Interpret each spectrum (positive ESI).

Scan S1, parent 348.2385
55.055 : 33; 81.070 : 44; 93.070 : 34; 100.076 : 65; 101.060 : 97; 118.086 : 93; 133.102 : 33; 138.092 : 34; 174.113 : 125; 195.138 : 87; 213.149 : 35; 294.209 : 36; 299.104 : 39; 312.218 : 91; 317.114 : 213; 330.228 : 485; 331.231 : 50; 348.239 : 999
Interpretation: C17H34NO6+; most likely C17H33NO6 as [M+H]+. No structure assigned. Likely class: Fatty Acyls. (p = 0.84). RT 2.7 min.

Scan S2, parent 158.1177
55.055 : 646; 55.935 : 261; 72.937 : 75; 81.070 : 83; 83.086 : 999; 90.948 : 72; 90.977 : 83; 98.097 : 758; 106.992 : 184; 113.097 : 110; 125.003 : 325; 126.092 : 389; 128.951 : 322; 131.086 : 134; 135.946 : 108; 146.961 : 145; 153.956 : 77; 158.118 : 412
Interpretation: C8H16NO2+; most likely C8H15NO2 as [M+H]+. No structure assigned. (p = 0.83). RT 2.7 min.

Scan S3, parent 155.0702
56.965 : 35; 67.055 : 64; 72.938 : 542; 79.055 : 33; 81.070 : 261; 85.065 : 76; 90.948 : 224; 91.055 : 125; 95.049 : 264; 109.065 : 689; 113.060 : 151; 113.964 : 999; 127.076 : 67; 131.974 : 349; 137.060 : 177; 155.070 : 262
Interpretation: Assigned ions: 137.060 C8H9O2+, 109.065 C7H9O+, 95.049 C6H7O+, 81.070 C6H9+. The ion is C8H11O3+. Some main peaks are unassigned, so the spectrum may be mixed. RT 2.7 min.

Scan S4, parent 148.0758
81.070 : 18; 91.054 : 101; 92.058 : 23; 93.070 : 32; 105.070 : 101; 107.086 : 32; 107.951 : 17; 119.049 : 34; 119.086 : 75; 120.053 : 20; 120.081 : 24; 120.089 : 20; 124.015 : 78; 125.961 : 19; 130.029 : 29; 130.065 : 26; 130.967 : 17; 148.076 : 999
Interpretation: The ion is C9H10NO+. RT 2.7 min.

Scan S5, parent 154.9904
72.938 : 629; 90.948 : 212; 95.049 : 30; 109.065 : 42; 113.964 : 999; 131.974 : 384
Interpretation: Reads as inorganic or metal-containing ion. (p = 0.80). RT 2.7 min.

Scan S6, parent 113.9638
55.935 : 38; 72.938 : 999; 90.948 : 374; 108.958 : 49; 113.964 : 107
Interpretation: Reads as iron adduct ion (FeC2H4NO+). (p = 0.97). RT 2.8 min.

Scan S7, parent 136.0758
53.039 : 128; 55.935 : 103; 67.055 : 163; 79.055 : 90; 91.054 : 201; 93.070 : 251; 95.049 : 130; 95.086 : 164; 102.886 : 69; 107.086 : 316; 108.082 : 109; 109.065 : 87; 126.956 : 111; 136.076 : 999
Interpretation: Peaks explained: 108.082 C7H10N+, 95.049 C6H7O+, 93.070 C7H9+, 91.054 C7H7+, 67.055 C5H7+, 53.039 C4H5+. The ion is C8H10NO+. (p = 1.00). RT 2.8 min.

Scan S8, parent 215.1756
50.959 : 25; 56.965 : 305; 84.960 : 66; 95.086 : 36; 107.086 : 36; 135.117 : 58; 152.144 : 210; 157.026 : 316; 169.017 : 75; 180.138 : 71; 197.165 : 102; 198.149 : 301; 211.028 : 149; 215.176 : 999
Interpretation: Best ion formula, uncertain: C11H23N2O2+. The call may need more than this one scan. RT 2.9 min.

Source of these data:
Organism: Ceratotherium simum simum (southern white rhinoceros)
Mass spectrometer: Q Exactive
Sex: female
Health: healthy
Extract: methanol-water (1:1)
Material: feces
Method: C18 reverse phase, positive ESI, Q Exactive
Dataset: SD Zoo - Rhino fecal samples 2019
Accession: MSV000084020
